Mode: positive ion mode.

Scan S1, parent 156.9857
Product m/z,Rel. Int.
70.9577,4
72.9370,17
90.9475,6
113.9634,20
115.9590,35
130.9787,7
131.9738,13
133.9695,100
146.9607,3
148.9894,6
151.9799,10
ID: Reads as inorganic or metal-containing ion. (p = 0.80). Retention time: 7.9 min.

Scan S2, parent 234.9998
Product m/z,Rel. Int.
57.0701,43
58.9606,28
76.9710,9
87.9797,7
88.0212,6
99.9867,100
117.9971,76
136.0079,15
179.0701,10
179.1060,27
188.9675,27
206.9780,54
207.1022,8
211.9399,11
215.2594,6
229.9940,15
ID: Reads as inorganic or metal-containing ion. (p = 0.80). Retention time: 7.8 min.

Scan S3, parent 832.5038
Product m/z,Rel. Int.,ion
72.0188,46,
87.0438,23,C4H7O2+
89.0595,100,C4H9O2+
105.0697,79,C8H9+
121.0646,65,C8H9O+
131.0853,11,C10H11+
133.0856,45,C6H13O3+
147.0801,17,C10H11O+
149.0963,8,C10H13O+
223.1122,9,
269.1526,5,C18H21O2+
ID: Ion C42H74NO15+, likely [M+NH4]+ of C42H70O15; structure open. (p = 0.80). Retention time: 7.7 min.

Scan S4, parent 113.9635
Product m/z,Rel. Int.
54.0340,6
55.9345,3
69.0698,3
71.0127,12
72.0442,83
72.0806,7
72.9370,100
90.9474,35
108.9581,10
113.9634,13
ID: Reads as inorganic or metal-containing ion. (p = 0.80). Retention time: 7.9 min.

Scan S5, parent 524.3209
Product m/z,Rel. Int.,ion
87.0441,10,C4H7O2+
89.0595,100,
105.0696,89,C8H9+
119.0492,4,C8H7O+
121.0645,86,C8H9O+
131.0853,11,C10H11+
133.0857,55,
147.0801,15,C10H11O+
149.0957,4,
165.0904,21,C10H13O2+
177.1123,11,
209.1172,4,C12H17O3+
225.1265,4,C16H17O+
269.1529,9,C18H21O2+
384.8792,9,
402.8912,9,
ID: Best ion formula, uncertain: C28H46NO8+. (p = 0.57). Retention time: 7.9 min.

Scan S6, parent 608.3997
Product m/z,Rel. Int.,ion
57.0700,18,C4H9+
87.0439,13,C4H7O2+
89.0595,100,C4H9O2+
91.0538,8,C7H7+
121.0645,30,C8H9O+
133.0856,47,C6H13O3+
147.0801,16,C10H11O+
165.0907,13,C10H13O2+
177.1128,5,
177.1264,25,C12H17O+
221.1532,33,C14H21O2+
ID: [M+NH4]+ of C30H54O11; a weak lead is CCCCc1ccc(OCCOCCOCCOCCOCCOCCOCCOCCOCCOCCO)cc1 or something close to it. (p = 0.52). Retention time: 7.8 min.
Possible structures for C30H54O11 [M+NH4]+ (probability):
  CCCCc1ccc(OCCOCCOCCOCCOCCOCCOCCOCCOCCOCCO)cc1 (0.24)
  CC(C)(C)c1ccc(OCCOCCOCCOCCOCCOCCOCCOCCOCCOCCO)cc1 (in silico) (0.09)
  other (0.67)

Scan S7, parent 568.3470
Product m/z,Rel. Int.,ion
87.0439,7,C4H7O2+
89.0595,77,C4H9O2+
105.0697,100,C8H9+
110.9020,3,
121.0644,18,C8H9O+
133.0858,48,C6H13O3+
147.0799,4,C10H11O+
165.0909,6,C10H13O2+
177.1120,4,
197.9964,3,
225.1267,20,C16H17O+
232.9329,11,
269.1530,21,C18H21O2+
ID: Ion C30H50NO9+, likely [M+NH4]+ of C30H46O9; structure open. (p = 0.86). Retention time: 7.7 min.
Possible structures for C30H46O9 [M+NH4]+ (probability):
  CC(c1ccccc1)c1ccc(OCCOCCOCCOCCOCCOCCOCCOCCO)cc1 (in silico) (0.10)
  other (0.90)

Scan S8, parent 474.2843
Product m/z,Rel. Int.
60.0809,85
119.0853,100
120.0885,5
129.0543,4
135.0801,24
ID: Tentative formulas, best first: C27H40NO6+ 0.67. Assuming C27H40NO6+: fragments: 135.0801 C9H11O+, 119.0853 C9H11+, 60.0809 C3H10N+. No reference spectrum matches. Retention time: 7.9 min.

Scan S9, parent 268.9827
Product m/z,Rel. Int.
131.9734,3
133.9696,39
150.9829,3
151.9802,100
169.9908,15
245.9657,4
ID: Reads as inorganic or metal-containing ion. (p = 0.80). Retention time: 7.8 min.

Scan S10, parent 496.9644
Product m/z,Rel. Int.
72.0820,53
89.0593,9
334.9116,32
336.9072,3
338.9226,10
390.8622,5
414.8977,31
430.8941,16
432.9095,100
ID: Reads as inorganic or metal-containing ion. (p = 0.80). Retention time: 7.9 min.

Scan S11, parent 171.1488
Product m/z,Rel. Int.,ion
72.0443,24,C3H6NO+ loss of C6H13N
83.0853,7,C6H11+ loss of C3H8N2O
89.0707,61,C3H9N2O+ loss of C6H10
92.0494,6,C6H6N+ loss of C3H13NO
93.0574,4,
130.9787,2,
148.9892,4,
171.1488,100,precursor
ID: [M+H]+ of C9H18N2O; a weak lead is 3-Cyclohexyl-1,1-dimethylurea, CN(C)C(=O)NC1CCCCC1 or something close to it. (p = 0.56). Retention time: 7.7 min.
Possible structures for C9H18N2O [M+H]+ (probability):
  3-Cyclohexyl-1,1-dimethylurea, CN(C)C(=O)NC1CCCCC1 (0.33)
  other (0.67)

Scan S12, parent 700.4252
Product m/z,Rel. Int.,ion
87.0438,15,C4H7O2+
89.0595,82,C4H9O2+
105.0697,100,C8H9+
106.0731,3,
121.0644,12,C8H9O+
131.0856,8,C10H11+
133.0857,39,C6H13O3+
147.0804,3,
165.0907,4,
225.1271,25,C16H17O+
233.0555,4,
269.1528,20,C18H21O2+
ID: Ion C36H62NO12+, likely [M+NH4]+ of C36H58O12; structure open. (p = 0.82). Retention time: 7.7 min.
Possible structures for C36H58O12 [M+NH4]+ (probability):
  CC(c1ccccc1)c1ccc(OCCOCCOCCOCCOCCOCCOCCOCCOCCOCCOCCO)cc1 (in silico) (0.09)
  OCCOCCOCCOCCOCCOCCOCCOCCOCCOCCOCCOc1ccc(CCc2ccccc2)cc1 (in silico) (0.04)
  other (0.87)

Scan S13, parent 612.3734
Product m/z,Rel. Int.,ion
87.0441,10,C4H7O2+
89.0595,90,C4H9O2+
105.0697,100,C8H9+
111.8531,5,
121.0642,17,C8H9O+
131.0860,8,C10H11+
133.0857,42,C6H13O3+
225.1270,24,C16H17O+
232.8918,5,
232.9108,12,
269.1526,23,C18H21O2+
ID: Ion C32H54NO10+, likely [M+NH4]+ of C32H50O10; structure open. (p = 0.86). Retention time: 7.8 min.
Possible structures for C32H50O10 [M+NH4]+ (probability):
  CC(c1ccccc1)c1ccc(OCCOCCOCCOCCOCCOCCOCCOCCOCCO)cc1 (in silico) (0.09)
  OCCOCCOCCOCCOCCOCCOCCOCCOCCOc1ccccc1CCc1ccccc1 (in silico) (0.03)
  other (0.88)

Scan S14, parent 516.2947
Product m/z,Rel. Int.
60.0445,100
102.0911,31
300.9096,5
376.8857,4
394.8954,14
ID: Low-mass fragments fit 102.0911 C5H12NO+, 60.0445 C2H6NO+. Tentative formulas, best first: C29H42NO7+ 0.32. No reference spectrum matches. Retention time: 7.9 min.

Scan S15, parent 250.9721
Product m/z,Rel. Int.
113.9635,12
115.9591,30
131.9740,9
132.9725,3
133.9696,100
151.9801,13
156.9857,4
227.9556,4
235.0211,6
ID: Reads as inorganic or metal-containing ion. (p = 0.80). Retention time: 7.9 min.

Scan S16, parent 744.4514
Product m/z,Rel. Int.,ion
79.0853,4,
87.0436,14,C4H7O2+
89.0594,94,C4H9O2+
105.0697,100,C8H9+
115.8878,3,
121.0642,13,C8H9O+
131.0705,4,
131.0855,5,C10H11+
133.0854,41,C6H13O3+
165.0901,5,C10H13O2+
225.1270,24,C16H17O+
269.1528,15,C18H21O2+
334.1933,3,
411.2863,3,
724.3698,4,
ID: Ion C38H66NO13+, likely [M+NH4]+ of C38H62O13; structure open. (p = 0.88). Retention time: 7.7 min.
Possible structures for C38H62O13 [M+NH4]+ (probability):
  CC(c1ccccc1)c1ccc(OCCOCCOCCOCCOCCOCCOCCOCCOCCOCCOCCOCCO)cc1 (in silico) (0.13)
  OCCOCCOCCOCCOCCOCCOCCOCCOCCOCCOCCOCCOc1ccc(CCc2ccccc2)cc1 (in silico) (0.04)
  other (0.83)

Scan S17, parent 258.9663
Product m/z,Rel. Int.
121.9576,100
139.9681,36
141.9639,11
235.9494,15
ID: Reads as inorganic or metal-containing ion. (p = 0.80). Retention time: 7.8 min.

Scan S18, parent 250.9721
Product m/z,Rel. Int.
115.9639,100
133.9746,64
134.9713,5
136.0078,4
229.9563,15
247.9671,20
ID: Reads as inorganic or metal-containing ion. (p = 0.80). Retention time: 7.7 min.

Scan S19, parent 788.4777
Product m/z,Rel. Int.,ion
73.0647,3,
87.0441,19,C4H7O2+
89.0595,100,C4H9O2+
105.0697,81,C8H9+
121.0645,61,C8H9O+
131.0852,8,C10H11+
133.0858,50,C6H13O3+
147.0802,18,C10H11O+
149.0958,8,C10H13O+
165.0907,3,
177.1118,4,C8H17O4+
225.1268,4,C16H17O+
269.1520,8,C18H21O2+
ID: Ion C40H70NO14+, likely [M+NH4]+ of C40H66O14; structure open. (p = 0.80). Retention time: 7.7 min.

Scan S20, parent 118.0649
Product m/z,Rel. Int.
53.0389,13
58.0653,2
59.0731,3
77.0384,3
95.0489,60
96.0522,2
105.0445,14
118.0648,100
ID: Best ion formula, uncertain: C8H8N+. Retention time: 7.9 min.

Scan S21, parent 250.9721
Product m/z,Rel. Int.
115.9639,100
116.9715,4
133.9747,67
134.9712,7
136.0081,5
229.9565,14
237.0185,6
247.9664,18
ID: Reads as inorganic or metal-containing ion. (p = 0.80). Retention time: 7.8 min.

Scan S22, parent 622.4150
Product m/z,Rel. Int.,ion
57.0701,4,
71.0854,40,C5H11+
71.9459,19,
71.9505,6,
87.0439,20,C4H7O2+
89.0595,100,C4H9O2+
90.0629,8,
121.0645,21,C8H9O+
131.0706,4,
133.0856,53,C6H13O3+
134.0888,7,
147.0803,11,C10H11O+
165.0910,11,C10H13O2+
177.1118,9,C8H17O4+
191.1427,25,C13H19O+
192.1457,7,
235.1689,24,C15H23O2+
236.1716,9,
ID: Ion C31H60NO11+, likely [M+NH4]+ of C31H56O11; structure open. (p = 0.84). Retention time: 8.0 min.
Possible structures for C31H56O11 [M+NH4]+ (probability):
  CCC(C)(C)c1ccc(OCCOCCOCCOCCOCCOCCOCCOCCOCCOCCO)cc1 (in silico) (0.15)
  other (0.85)

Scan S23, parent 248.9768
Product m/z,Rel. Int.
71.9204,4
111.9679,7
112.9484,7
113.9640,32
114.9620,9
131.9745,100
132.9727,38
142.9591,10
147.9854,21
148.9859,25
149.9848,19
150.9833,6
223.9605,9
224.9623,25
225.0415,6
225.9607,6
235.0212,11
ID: Reads as inorganic or metal-containing ion. (p = 0.80). Retention time: 7.7 min.

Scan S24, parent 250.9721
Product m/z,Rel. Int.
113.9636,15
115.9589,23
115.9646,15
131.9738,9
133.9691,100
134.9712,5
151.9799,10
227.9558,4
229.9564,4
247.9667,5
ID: Reads as inorganic or metal-containing ion. (p = 0.80). Retention time: 7.7 min.

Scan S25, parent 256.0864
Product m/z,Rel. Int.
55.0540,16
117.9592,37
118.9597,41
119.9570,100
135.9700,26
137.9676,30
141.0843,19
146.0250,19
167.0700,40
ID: Low-mass fragments fit 55.0540 C4H7+. No confident formula. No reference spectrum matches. Retention time: 7.7 min.

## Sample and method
Species: Staphylococcus aureus
MS platform: Q Exactive Plus
Material: purified lipoprotein Lpl1 tryptic digest
Strain: SA113
Extract: trypsin digest in MeOH/H2O 1:1
Dataset: Staphylococcus aureus lipopeptides
